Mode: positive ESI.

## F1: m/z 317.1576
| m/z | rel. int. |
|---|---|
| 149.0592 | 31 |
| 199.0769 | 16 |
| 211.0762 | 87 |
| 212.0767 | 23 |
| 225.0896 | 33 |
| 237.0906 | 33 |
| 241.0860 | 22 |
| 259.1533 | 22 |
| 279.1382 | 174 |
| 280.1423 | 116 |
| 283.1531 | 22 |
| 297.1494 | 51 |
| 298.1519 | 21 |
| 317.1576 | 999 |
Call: Reads as metal adduct ion. Retention time: 2.9 min.

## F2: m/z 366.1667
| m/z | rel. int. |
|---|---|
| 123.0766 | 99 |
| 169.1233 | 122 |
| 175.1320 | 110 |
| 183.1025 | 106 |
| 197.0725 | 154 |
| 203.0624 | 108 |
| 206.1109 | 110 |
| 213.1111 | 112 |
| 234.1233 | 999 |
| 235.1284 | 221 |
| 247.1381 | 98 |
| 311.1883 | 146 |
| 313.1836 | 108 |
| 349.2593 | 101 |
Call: Neutral losses: C5H8O4 to 234.1233. Fragments with one fitting formula: 169.1233 C10H17O2+. Retention time: 2.7 min.

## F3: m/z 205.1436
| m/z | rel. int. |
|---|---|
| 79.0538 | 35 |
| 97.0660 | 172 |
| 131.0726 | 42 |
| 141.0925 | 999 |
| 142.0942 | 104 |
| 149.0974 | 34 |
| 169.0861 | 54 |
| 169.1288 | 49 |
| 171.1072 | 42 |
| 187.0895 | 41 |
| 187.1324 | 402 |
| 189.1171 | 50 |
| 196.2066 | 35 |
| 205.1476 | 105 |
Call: Composition C10H21O4+; not identified further. A better scan would help confirm this. Retention time: 2.8 min.

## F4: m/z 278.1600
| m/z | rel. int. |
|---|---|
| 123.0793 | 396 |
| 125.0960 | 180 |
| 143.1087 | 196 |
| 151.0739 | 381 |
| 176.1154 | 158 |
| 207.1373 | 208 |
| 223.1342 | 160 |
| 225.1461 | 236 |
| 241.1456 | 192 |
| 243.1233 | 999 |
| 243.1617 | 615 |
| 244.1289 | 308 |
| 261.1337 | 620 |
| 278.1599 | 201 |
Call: Composition C12H24NO6+; not identified further. A better scan would help confirm this. Retention time: 2.5 min.

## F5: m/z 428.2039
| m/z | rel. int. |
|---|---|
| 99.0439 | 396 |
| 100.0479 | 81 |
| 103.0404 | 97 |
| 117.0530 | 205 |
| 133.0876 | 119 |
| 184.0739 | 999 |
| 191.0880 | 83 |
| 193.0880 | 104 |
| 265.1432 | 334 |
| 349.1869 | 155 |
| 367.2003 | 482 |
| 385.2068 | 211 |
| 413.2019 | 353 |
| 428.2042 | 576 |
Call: A weak lead: LPC 9:1;O2, C17H34NO9P, [M+H]+. A better scan would help confirm this. Retention time: 2.6 min.

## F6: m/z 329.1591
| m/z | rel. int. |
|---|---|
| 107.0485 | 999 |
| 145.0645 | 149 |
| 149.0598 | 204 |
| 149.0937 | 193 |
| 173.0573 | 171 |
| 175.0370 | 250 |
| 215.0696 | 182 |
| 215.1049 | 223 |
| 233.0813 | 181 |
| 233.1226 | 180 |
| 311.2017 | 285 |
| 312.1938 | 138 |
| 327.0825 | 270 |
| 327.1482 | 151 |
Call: Fragment formulas: 215.1049 C14H15O2+, 149.0598 C9H9O2+, 107.0485 C7H7O+. Tentative composition C16H25O7+. Retention time: 2.7 min.

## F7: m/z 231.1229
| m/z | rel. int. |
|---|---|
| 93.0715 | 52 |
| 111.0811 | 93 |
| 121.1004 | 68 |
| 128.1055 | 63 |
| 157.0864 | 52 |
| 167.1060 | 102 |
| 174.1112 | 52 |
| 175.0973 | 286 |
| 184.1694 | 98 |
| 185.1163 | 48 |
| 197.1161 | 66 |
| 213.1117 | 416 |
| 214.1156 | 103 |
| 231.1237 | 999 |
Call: Peaks explained: 213.1117 C11H17O4+, 175.0973 C8H15O4+, 167.1060 C10H15O2+. Tentative composition C11H19O5+. Retention time: 2.7 min.

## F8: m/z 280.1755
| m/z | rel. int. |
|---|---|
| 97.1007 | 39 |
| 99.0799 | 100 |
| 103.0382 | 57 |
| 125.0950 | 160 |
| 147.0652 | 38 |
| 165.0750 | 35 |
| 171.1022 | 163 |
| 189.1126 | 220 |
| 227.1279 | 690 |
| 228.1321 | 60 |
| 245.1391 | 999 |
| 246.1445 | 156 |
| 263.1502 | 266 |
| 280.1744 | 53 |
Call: A weak lead: MG 9:1;O2, C12H22O6, [M+NH4]+. Retention time: 3.1 min.

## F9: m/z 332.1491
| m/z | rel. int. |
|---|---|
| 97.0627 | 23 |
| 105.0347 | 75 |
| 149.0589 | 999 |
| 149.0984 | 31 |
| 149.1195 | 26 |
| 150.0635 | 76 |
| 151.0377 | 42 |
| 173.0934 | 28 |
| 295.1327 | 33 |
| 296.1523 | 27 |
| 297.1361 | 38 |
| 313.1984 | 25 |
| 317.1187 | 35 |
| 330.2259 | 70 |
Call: Composition C18H22NO5+; not identified further. A better scan would help confirm this. Retention time: 2.5 min.

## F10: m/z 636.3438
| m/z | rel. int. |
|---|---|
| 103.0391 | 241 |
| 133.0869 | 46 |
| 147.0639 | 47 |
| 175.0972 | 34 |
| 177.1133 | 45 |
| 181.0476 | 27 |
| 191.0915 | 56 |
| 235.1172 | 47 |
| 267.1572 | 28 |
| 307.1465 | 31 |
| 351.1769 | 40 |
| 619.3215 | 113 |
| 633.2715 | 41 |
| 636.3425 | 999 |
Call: Fragment formulas: 191.0915 C8H15O5+, 103.0391 C4H7O3+. Tentative composition C26H54NO16+. Likely class: Carboxylic acids and derivatives. Retention time: 3.1 min.

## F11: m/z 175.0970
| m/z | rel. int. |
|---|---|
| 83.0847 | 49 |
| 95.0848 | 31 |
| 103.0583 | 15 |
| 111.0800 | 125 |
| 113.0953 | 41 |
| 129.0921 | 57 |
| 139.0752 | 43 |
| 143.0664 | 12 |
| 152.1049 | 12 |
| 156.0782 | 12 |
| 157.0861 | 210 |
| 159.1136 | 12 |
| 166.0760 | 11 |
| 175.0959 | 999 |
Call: Assigned ions: 157.0861 C8H13O3+, 129.0921 C7H13O2+, 111.0800 C7H11O+, 83.0847 C6H11+. Tentatively Suberic acid, O=C(O)CCCCCCC(=O)O or a related isomer (C8H14O4, [M+H]+). Likely class: Fatty Acyls. Retention time: 2.7 min.
Structure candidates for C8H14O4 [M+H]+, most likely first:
- Suberic acid, O=C(O)CCCCCCC(=O)O: 0.38
- something else: 0.62

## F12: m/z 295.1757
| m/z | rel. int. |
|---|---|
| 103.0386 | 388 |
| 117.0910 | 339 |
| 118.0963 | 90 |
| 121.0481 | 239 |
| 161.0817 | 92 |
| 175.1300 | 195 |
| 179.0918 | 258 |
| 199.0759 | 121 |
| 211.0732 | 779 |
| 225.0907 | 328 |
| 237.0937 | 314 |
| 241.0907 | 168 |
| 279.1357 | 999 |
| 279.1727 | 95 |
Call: Composition C13H27O7+; not identified further. A better scan would help confirm this. Some main peaks are unassigned, so the spectrum may be mixed. Retention time: 2.8 min.

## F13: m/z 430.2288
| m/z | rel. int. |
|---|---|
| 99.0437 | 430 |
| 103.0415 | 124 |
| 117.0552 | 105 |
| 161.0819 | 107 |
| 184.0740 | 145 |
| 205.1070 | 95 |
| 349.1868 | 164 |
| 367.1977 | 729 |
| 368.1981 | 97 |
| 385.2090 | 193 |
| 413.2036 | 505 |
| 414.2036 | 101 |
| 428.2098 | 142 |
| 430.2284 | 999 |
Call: Main product ions: 413.2036 C17H33O11+, 385.2090 C16H33O10+, 367.1977 C16H31O9+, 349.1868 C16H29O8+, 161.0819 C7H13O4+, 99.0437 C5H7O2+. Ion C17H36NO11+, likely [M+NH4]+ of C17H32O11; structure open. Retention time: 2.7 min.

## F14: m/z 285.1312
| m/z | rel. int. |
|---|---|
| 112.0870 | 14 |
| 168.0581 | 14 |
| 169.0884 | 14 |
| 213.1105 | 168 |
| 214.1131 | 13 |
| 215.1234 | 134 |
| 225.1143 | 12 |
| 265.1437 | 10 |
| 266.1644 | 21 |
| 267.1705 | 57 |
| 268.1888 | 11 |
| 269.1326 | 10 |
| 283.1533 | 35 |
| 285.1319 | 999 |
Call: Tentative composition C12H22NaO6+. Another ion of the same compound would help confirm this. Retention time: 2.9 min.

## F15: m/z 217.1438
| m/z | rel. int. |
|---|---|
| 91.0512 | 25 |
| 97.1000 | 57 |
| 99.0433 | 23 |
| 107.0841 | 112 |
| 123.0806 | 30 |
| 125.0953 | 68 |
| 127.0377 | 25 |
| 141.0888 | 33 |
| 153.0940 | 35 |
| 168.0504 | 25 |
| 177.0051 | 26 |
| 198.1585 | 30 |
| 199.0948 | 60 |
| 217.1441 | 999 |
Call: Main product ions: 125.0953 C8H13O+, 123.0806 C8H11O+, 99.0433 C5H7O2+, 97.1000 C7H13+. Tentative composition C11H21O4+. Retention time: 2.6 min.

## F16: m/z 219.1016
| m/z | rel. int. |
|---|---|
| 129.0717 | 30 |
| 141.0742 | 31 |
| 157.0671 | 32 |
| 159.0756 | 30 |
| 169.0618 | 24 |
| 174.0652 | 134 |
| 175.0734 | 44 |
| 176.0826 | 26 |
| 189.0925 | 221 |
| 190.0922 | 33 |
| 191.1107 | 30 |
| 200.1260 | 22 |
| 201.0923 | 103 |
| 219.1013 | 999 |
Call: Composition C13H15O3+; not identified further. A better scan would help confirm this. Retention time: 2.9 min.

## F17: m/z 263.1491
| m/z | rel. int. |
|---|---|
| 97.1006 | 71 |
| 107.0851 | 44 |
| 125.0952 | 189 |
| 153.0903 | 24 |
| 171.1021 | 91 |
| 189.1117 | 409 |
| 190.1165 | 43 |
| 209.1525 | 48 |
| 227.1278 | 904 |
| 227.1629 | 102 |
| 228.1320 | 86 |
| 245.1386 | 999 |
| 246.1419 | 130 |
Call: Peaks explained: 245.1386 C12H21O5+, 227.1278 C12H19O4+, 189.1117 C9H17O4+, 171.1021 C9H15O3+, 125.0952 C8H13O+, 97.1006 C7H13+. A weak lead: MG 9:1;O2, C12H22O6, [M+H]+. Retention time: 3.1 min.

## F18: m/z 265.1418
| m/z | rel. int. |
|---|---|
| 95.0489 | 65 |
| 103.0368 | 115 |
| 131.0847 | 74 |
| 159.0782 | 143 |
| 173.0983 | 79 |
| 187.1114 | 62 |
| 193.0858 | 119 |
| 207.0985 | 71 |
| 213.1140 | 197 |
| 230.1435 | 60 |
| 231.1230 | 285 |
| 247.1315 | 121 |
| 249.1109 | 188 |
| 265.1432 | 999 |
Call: Fragment formulas: 249.1109 C14H17O4+, 247.1315 C15H19O3+, 193.0858 C11H13O3+. Tentative composition C15H21O4+. Retention time: 2.6 min.

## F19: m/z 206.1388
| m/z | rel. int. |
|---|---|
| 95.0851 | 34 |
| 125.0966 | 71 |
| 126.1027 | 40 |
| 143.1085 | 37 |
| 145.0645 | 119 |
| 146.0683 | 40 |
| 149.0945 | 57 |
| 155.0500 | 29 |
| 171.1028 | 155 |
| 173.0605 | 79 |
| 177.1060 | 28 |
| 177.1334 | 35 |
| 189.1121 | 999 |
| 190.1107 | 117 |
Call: Peaks explained: 189.1121 C9H17O4+, 171.1028 C9H15O3+, 125.0966 C8H13O+. Likely Azelaic acid, O=C(O)CCCCCCCC(=O)O (C9H16O4, [M+NH4]+). Likely class: Fatty Acyls. Retention time: 3.2 min.
Structure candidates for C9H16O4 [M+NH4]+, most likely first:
- Azelaic acid, O=C(O)CCCCCCCC(=O)O: 0.83
- something else: 0.17

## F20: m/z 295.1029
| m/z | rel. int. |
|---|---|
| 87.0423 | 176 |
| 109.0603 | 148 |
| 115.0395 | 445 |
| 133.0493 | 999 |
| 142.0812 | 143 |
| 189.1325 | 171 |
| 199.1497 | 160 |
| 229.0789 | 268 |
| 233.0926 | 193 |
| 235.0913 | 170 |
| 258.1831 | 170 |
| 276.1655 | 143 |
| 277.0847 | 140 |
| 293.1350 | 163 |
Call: Main product ions: 133.0493 C5H9O4+, 115.0395 C5H7O3+. Ion C11H19O9+, likely [M+H]+ of C11H18O9; structure open. Retention time: 2.7 min.

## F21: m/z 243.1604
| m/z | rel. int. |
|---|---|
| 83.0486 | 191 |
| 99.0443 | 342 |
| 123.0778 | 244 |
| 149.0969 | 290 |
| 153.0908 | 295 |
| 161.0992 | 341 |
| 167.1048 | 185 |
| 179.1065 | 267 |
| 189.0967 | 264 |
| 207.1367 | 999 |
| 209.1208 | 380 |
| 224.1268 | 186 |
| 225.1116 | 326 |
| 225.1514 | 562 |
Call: Tentative composition C13H23O4+. A better scan would help confirm this. Retention time: 2.5 min.

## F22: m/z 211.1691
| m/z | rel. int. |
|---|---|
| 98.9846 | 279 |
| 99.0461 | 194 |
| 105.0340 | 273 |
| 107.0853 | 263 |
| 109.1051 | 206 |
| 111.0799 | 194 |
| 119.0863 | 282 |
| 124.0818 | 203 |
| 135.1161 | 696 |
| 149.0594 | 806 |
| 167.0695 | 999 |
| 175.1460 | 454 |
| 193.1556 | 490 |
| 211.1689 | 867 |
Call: Fragment formulas: 135.1161 C10H15+, 111.0799 C7H11O+, 107.0853 C8H11+. Tentative composition C13H23O2+. Retention time: 3.2 min.

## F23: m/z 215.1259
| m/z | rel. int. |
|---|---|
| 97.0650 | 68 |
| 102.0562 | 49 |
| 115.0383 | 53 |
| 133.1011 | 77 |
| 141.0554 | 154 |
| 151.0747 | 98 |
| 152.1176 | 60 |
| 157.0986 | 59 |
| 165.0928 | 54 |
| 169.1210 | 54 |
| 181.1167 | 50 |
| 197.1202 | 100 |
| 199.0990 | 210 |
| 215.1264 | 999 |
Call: Tentative composition C11H19O4+. This spectrum alone may not be enough to confirm it. Retention time: 2.5 min.

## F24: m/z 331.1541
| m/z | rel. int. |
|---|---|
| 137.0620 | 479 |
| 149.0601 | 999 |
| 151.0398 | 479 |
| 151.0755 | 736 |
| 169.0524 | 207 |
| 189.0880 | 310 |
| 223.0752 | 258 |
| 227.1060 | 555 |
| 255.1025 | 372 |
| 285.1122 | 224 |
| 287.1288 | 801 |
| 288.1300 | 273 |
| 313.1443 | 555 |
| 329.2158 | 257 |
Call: Neutral losses: H2O to 313.1443, C2H6O to 285.1122. Retention time: 3.0 min.

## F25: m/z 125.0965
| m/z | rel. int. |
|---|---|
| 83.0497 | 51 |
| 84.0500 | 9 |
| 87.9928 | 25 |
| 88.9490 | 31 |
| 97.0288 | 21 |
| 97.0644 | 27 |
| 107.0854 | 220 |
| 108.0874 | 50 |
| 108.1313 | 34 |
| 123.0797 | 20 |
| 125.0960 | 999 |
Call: Main product ions: 107.0854 C8H11+, 97.0644 C6H9O+, 83.0497 C5H7O+. Ion C8H13O+, likely [M+H]+ of C8H12O; structure open. Retention time: 2.5 min.
Structure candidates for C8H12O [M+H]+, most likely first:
- 3,6-dimethylcyclohex-3-en-1-one, CC1=CCC(C)C(=O)C1: 0.14
- 6-Methyl-3,5-heptadien-2-one, CC(=O)C=CC=C(C)C: 0.14
- 4,6-dimethylcyclohex-3-en-1-one, CC1=CCC(=O)C(C)C1: 0.05
- 3,5,5-trimethyl-2-cyclopenten-1-one, CC1=CC(=O)C(C)(C)C1: 0.03
- something else: 0.64

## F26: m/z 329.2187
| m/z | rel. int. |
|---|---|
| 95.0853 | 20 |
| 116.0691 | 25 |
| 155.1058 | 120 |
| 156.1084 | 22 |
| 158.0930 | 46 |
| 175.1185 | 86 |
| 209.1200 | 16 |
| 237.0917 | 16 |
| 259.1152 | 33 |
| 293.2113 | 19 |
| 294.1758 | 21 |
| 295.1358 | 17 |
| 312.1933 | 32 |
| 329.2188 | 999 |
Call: Main product ions: 312.1933 C15H26N3O4+, 175.1185 C6H15N4O2+, 158.0930 C6H12N3O2+, 155.1058 C9H15O2+, 95.0853 C7H11+. Ion C15H29N4O4+, likely [M+H]+ of C15H28N4O4; structure open. Likely class: Carboxylic acids and derivatives. Retention time: 2.9 min.

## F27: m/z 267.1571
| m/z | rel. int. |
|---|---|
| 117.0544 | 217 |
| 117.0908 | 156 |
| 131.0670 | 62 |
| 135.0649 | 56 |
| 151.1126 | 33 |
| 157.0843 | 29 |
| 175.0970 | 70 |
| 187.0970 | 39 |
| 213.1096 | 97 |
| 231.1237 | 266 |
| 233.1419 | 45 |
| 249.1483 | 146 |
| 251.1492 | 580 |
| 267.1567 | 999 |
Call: Tentative composition C15H23O4+. A better scan would help confirm this. Retention time: 2.7 min.

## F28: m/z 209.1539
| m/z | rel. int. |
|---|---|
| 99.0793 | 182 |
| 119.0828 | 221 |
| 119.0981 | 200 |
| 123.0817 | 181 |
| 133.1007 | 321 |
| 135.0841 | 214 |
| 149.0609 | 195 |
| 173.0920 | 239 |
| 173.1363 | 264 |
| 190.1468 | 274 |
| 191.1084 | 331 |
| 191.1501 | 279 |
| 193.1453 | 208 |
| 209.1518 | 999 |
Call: Fragment formulas: 133.1007 C10H13+, 99.0793 C6H11O+. Tentative composition C13H21O2+. Some main peaks are unassigned, so the spectrum may be mixed. Retention time: 2.6 min.

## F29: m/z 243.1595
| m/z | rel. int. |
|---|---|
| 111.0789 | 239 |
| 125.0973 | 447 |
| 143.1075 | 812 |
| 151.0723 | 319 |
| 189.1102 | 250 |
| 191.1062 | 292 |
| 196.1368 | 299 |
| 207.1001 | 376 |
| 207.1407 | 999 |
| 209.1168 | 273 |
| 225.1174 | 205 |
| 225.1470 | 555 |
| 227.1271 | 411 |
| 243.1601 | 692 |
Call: Tentative composition C13H23O4+. Retention time: 3.0 min.

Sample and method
Mass spectrometer: maXis
Sample: run type: blank
Study: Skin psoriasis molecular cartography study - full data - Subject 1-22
